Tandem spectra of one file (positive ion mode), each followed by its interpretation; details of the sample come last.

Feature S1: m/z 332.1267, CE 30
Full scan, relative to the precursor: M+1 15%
[70.066,13] <C4H8N+>; [72.082,18] <C4H10N+>; [84.081,6] <C5H10N+>; [86.097,36] <C5H12N+>; [88.040,7] <C3H6NO2+>; [114.092,31] <C6H12NO+>; [116.071,14] <C5H10NO2+>; [131.118,100] <C6H15N2O+>; [132.102,12] <C6H14NO2+>; [132.121,9]; [133.125,17]; [146.027,17] <C5H8NO2S+>; [152.991,20]; [184.076,7]; [187.108,8] <C8H15N2O3+>; [202.017,62] <C7H8NO4S+>; [216.032,6] <C8H10NO4S+>; [233.113,8] <C9H17N2O5+ (C4H5NS lost)>
Annotation?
Tentative composition C13H22N3O5S+. This ion alone may not settle the call. Observed at 6.2 min.

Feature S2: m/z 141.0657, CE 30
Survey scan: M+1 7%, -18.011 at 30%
[81.045,13] <C4H5N2+ (C2H4O2 lost)>; [95.061,7] <C5H7N2+ (CH2O2 lost)>; [123.055,100] <C6H7N2O+ (H2O lost)>; [124.059,8]; [141.066,27] <precursor>
Annotation?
[M+H]+ of C6H8N2O2; best candidate, uncertain: imidazole propionate, O=C(O)CCc1c[nH]cn1. Class: Azoles. Observed at 6.3 min.
Structure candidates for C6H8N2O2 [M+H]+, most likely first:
imidazole propionate, O=C(O)CCc1c[nH]cn1: 0.53
2-(1,2-dihydropyrazin-2-yl)acetic acid, O=C(O)CC1C=NC=CN1: 0.05
not listed: 0.42

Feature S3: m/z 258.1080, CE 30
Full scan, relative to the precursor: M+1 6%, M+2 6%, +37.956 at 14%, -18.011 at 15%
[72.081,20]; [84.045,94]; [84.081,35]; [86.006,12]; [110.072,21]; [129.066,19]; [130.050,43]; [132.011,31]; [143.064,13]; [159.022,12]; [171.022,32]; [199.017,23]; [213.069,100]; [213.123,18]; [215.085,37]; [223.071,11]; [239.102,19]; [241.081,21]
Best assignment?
Losses from the precursor: NH3 to 241.081, H2O + NH3 to 223.071, C5H7NO3 to 129.066. By mass alone: 130.050 C5H8NO3+, 129.066 C5H9N2O2+, 84.081 C5H10N+, 84.045 C4H6NO+, 72.081 C4H10N+. No confident formula. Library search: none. Observed at 6.2 min.

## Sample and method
Species: Mus musculus gut microbiota
Instrument: Thermo Q Exactive Orbitrap
This injection: material: culture medium of fecal microbiota; treatment: 13C-cellulose; dose: 4 g/L; time: 24 h; method: HILIC positive mode; chromatography: HILIC; SeQuant ZIC-HILIC (150 x 2.1mm, 5um)
Data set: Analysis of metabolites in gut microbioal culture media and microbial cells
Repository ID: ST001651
